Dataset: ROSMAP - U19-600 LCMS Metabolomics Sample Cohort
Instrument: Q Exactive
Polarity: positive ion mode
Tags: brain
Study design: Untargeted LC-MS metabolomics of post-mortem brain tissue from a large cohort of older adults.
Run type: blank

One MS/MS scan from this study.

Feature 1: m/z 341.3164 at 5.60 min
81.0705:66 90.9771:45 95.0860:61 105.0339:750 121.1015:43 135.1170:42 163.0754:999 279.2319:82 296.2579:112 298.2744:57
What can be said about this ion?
Best ion formula, uncertain: C20H41N2O2+. A better scan would help confirm this.
